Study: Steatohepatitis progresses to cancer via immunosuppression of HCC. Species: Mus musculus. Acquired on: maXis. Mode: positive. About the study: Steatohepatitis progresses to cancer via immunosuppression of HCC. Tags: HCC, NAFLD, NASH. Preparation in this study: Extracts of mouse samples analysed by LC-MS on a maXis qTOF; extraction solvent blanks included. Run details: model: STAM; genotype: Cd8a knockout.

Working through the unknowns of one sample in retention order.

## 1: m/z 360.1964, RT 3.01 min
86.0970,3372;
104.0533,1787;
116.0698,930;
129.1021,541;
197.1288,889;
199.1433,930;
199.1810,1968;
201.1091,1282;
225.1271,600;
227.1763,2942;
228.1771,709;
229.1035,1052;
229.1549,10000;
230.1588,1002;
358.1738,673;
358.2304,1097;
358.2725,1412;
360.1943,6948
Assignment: Ion C16H30N3O4S+, likely [M+H]+ of C16H29N3O4S; structure open. Confidence 0.79.
Possible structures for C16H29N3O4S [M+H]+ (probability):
- Met-Pro-Ile, CCC(C)C(NC(=O)C1CCCN1C(=O)C(N)CCSC)C(=O)O (16%)
- Met-Pro-Leu, CSCCC(N)C(=O)N1CCCC1C(=O)NC(CC(C)C)C(=O)O (5%)
- other (79%)
Peak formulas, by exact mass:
- 86.0970 = C5H12N+
- 104.0533 = C4H10NS+
- 116.0698 = C5H10NO2+
- 129.1021 = C6H13N2O+
- 197.1288 = C10H17N2O2+ (C6H13NO2S lost)
- 199.1433 = C10H19N2O2+ (C6H11NO2S lost)
- 199.1810 = C11H23N2O+ (C5H7NO3S lost)
- 225.1271 = C8H21N2O3S+ (C8H9NO lost)
- 227.1763 = C12H23N2O2+ (C4H7NO2S lost)
- 229.1549 = C11H21N2O3+ (C5H9NOS lost)
- 360.1943 = precursor

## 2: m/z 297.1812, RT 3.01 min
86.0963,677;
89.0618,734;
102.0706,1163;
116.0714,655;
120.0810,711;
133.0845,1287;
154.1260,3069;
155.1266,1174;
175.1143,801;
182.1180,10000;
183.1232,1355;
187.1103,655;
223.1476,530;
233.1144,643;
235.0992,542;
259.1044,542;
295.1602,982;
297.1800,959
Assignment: Best ion formula, uncertain: C15H25N2O4+. Confidence 0.59.
Peak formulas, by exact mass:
- 86.0963 = C5H12N+
- 116.0714 = C5H10NO2+ (C10H15NO2 lost)
- 120.0810 = C8H10N+ (C7H15NO4 lost)
- 182.1180 = C10H16NO2+ (C5H9NO2 lost)
- 187.1103 = C13H15O+ (C2H10N2O3 lost)
- 297.1800 = precursor

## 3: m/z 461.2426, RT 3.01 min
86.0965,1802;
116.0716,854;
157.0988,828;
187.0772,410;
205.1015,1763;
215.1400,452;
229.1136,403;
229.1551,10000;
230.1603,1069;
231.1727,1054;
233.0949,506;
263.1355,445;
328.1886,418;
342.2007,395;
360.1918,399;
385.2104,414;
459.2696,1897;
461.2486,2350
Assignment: Ion C20H37N4O6S+, likely [M+H]+ of C20H36N4O6S; structure open. Likely class: Carboxylic acids and derivatives. Confidence 0.90.
Possible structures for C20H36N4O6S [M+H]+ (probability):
- CCC(C)C(NC(=O)C1CCCN1C(=O)C(CCSC)NC(=O)C(N)C(C)O)C(=O)O (in silico) (8%)
- CSCCC(NC(=O)C(N)C(C)O)C(=O)N1CCCC1C(=O)NC(CC(C)C)C(=O)O (in silico) (3%)
- other (89%)
Peak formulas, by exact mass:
- 86.0965 = C5H12N+
- 116.0716 = C5H10NO2+
- 157.0988 = C7H13N2O2+
- 215.1400 = C10H19N2O3+
- 229.1551 = C11H21N2O3+
- 263.1355 = C9H19N4O5+ (C11H18OS lost)
- 461.2486 = precursor

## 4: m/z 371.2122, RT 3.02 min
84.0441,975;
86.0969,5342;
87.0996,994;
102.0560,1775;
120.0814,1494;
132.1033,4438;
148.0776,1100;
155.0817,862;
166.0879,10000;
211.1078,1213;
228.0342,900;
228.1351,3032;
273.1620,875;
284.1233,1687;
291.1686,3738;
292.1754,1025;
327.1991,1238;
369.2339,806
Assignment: By mass alone: 120.0814 C8H10N+, 102.0560 C4H8NO2+, 86.0969 C5H12N+. Formula: undetermined. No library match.

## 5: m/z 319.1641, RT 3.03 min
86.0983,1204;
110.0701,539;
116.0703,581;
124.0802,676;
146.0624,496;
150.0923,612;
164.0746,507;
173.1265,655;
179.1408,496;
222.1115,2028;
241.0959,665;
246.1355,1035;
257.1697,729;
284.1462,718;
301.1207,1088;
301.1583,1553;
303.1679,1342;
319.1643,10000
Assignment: Best ion formula, uncertain: C17H23N2O4+. A better scan would help confirm this. Confidence 0.59.
Possible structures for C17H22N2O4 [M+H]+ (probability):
- CCc1c(Cc2[nH]c(C(=O)O)c(C)c2CC)[nH]c(C(=O)O)c1C (14%)
- other (86%)
Peak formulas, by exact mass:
- 86.0983 = C5H12N+
- 116.0703 = C5H10NO2+
- 150.0923 = C9H12NO+ (C8H11NO3 lost)
- 222.1115 = C12H16NO3+ (C5H7NO lost)
- 241.0959 = C14H13N2O2+ (C3H10O2 lost)
- 301.1583 = C17H21N2O3+ (H2O lost)
- 319.1643 = precursor

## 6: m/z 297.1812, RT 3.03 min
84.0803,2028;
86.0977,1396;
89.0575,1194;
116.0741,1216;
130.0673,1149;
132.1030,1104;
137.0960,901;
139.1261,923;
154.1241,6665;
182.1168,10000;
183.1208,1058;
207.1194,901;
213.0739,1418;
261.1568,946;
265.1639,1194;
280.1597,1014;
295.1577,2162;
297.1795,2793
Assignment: Best ion formula, uncertain: C15H25N2O4+. Confidence 0.61.
Peak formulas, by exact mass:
- 84.0803 = C5H10N+
- 86.0977 = C5H12N+
- 132.1030 = C6H14NO2+ (C9H11NO2 lost)
- 137.0960 = C9H13O+ (C6H12N2O3 lost)
- 154.1241 = C9H16NO+ (C6H9NO3 lost)
- 182.1168 = C10H16NO2+ (C5H9NO2 lost)
- 297.1795 = precursor

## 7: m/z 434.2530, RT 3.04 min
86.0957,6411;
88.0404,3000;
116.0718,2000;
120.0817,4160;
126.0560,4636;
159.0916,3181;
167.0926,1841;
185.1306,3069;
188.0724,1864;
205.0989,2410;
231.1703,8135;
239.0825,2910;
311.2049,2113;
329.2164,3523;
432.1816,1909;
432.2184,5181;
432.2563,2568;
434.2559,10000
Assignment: Precursor loses C8H13NO5 to 231.1703. By mass alone: 120.0817 C8H10N+, 116.0718 C5H10NO2+, 88.0404 C3H6NO2+, 86.0957 C5H12N+. Formula: undetermined. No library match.

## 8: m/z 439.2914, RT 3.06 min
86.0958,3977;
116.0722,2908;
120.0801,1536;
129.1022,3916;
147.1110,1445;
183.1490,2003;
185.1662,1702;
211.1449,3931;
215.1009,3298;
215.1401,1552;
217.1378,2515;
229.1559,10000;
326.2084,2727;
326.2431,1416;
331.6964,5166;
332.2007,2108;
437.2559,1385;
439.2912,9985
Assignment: Ion C22H39N4O5+, likely [M+H]+ of C22H38N4O5; structure open. A better scan would help confirm this. Confidence 0.93.
Possible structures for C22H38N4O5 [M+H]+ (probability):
- CCC(C)C(N)C(=O)N1CCCC1C(=O)NC(CC(C)C)C(=O)N1CCCC1C(=O)O (in silico) (6%)
- CC(C)CC(N)C(=O)N1CCCC1C(=O)NC(CC(C)C)C(=O)N1CCCC1C(=O)O (in silico) (6%)
- CCC(C)C(NC(=O)C1CCCN1C(=O)C(N)CC(C)C)C(=O)N1CCCC1C(=O)O (in silico) (4%)
- other (84%)
Peak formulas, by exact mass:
- 86.0958 = C5H12N+
- 116.0722 = C5H10NO2+
- 120.0801 = C8H10N+
- 129.1022 = C6H13N2O+
- 183.1490 = C10H19N2O+
- 185.1662 = C10H21N2O+
- 211.1449 = C11H19N2O2+
- 215.1009 = C9H15N2O4+
- 215.1401 = C10H19N2O3+
- 229.1559 = C11H21N2O3+
- 326.2084 = C16H28N3O4+ (C6H11NO lost)
- 326.2431 = C17H32N3O3+ (C5H7NO2 lost)
- 439.2912 = precursor

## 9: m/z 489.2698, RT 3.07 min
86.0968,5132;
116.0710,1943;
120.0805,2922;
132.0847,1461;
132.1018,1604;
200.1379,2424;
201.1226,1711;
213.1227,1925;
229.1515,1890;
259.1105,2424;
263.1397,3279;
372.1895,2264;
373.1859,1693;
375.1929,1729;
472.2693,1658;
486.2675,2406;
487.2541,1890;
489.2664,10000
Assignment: By mass alone: 116.0710 C5H10NO2+, 86.0968 C5H12N+. Formula: undetermined. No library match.

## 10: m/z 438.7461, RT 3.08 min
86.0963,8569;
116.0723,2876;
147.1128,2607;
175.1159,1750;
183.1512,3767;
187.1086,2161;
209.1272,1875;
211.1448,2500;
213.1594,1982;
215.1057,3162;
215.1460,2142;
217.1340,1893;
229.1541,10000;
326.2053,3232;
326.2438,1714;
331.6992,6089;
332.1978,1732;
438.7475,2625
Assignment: By mass alone: 116.0723 C5H10NO2+, 86.0963 C5H12N+. Formula: undetermined. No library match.

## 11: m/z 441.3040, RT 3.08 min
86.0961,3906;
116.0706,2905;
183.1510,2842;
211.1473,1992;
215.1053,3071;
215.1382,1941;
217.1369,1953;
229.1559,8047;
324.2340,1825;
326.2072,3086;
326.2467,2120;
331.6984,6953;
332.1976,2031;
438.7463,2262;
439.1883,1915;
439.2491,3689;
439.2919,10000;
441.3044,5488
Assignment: Best ion formula, uncertain: C22H41N4O5+. A better scan would help confirm this. Confidence 0.81.
Peak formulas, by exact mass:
- 86.0961 = C5H12N+
- 116.0706 = C5H10NO2+
- 183.1510 = C10H19N2O+
- 211.1473 = C16H19+
- 215.1382 = C10H19N2O3+
- 229.1559 = C11H21N2O3+
- 326.2072 = C16H28N3O4+ (C6H13NO lost)
- 326.2467 = C17H32N3O3+ (C5H9NO2 lost)
- 441.3044 = precursor

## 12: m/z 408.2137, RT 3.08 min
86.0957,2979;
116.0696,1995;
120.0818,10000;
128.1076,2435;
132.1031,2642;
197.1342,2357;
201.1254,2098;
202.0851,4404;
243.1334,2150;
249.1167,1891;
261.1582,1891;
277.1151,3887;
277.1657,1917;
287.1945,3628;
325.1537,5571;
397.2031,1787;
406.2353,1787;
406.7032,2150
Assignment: Best ion formula, uncertain: C20H30N3O6+. Confidence 0.52.
Possible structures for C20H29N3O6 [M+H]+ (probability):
- Phe-Leu-Glu, CC(C)CC(NC(=O)C(N)Cc1ccccc1)C(=O)NC(CCC(=O)O)C(=O)O (7%)
- Phe-Glu-Ile, CCC(C)C(NC(=O)C(CCC(=O)O)NC(=O)C(N)Cc1ccccc1)C(=O)O (6%)
- Phe-Ile-Glu, CCC(C)C(NC(=O)C(N)Cc1ccccc1)C(=O)NC(CCC(=O)O)C(=O)O (4%)
- Phe-Glu-Leu, CC(C)CC(NC(=O)C(CCC(=O)O)NC(=O)C(N)Cc1ccccc1)C(=O)O (3%)
- other (80%)
Peak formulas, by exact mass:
- 86.0957 = C5H12N+
- 116.0696 = C5H10NO2+
- 120.0818 = C8H10N+
- 128.1076 = C7H14NO+
- 132.1031 = C6H14NO2+
- 197.1342 = C15H17+
- 201.1254 = C9H17N2O3+
- 202.0851 = C12H12NO2+
- 243.1334 = C11H19N2O4+ (C9H11NO2 lost)
- 277.1657 = C13H25O6+ (C7H5N3 lost)
- 287.1945 = C14H27N2O4+ (C6H3NO2 lost)
- 325.1537 = C19H21N2O3+ (CH9NO3 lost)

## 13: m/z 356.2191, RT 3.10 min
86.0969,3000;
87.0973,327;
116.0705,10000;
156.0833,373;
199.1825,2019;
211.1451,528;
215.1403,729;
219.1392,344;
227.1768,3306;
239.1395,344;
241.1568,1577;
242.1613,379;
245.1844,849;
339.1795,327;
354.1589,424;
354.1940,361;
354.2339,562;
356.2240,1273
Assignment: Best ion formula, uncertain: C17H30N3O5+. A better scan would help confirm this. Confidence 0.80.
Peak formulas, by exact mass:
- 86.0969 = C5H12N+
- 116.0705 = C5H10NO2+
- 199.1825 = C11H23N2O+ (C6H7NO4 lost)
- 211.1451 = C11H19N2O2+ (C6H11NO3 lost)
- 215.1403 = C10H19N2O3+ (C7H11NO2 lost)
- 227.1768 = C12H23N2O2+ (C5H7NO3 lost)
- 241.1568 = C12H21N2O3+ (C5H9NO2 lost)
- 245.1844 = C12H25N2O3+ (C5H5NO2 lost)

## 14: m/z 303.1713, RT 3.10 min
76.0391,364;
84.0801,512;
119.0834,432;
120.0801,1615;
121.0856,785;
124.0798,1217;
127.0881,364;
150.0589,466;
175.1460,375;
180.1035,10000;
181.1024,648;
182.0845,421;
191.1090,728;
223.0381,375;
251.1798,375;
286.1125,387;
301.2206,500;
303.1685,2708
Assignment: Ion C17H23N2O3+, likely [M+H]+ of C17H22N2O3; structure open. A better scan would help confirm this. Confidence 0.83.
Peak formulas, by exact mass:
- 84.0801 = C5H10N+
- 119.0834 = C4H11N2O2+ (C13H12O lost)
- 120.0801 = C8H10N+ (C9H13NO3 lost)
- 180.1035 = C10H14NO2+ (C7H9NO lost)
- 181.1024 = C14H13+ (C3H10N2O3 lost)
- 191.1090 = C12H15O2+ (C5H8N2O lost)
- 303.1685 = precursor

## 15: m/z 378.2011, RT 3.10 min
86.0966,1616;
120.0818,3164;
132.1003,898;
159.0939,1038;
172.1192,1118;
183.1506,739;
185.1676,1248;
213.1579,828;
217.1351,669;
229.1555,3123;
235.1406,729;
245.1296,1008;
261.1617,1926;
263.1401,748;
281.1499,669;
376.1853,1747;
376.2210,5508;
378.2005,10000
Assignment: Best ion formula, uncertain: C17H29N3NaO5+. This ion alone may not settle the call. Confidence 0.73.
Peak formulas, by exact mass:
- 86.0966 = C5H12N+
- 120.0818 = C8H10N+
- 183.1506 = C10H19N2O+ (C7H10NNaO4 lost)
- 213.1579 = C9H22N2NaO2+ (C8H7NO3 lost)
- 217.1351 = C13H17N2O+ (C4H12NNaO4 lost)
- 235.1406 = C11H20N2NaO2+ (C6H9NO3 lost)
- 245.1296 = C14H17N2O2+ (C3H12NNaO3 lost)
- 261.1617 = C15H21N2O2+ (C2H8NNaO3 lost)
- 263.1401 = C14H19N2O3+ (C3H10NNaO2 lost)
- 378.2005 = precursor
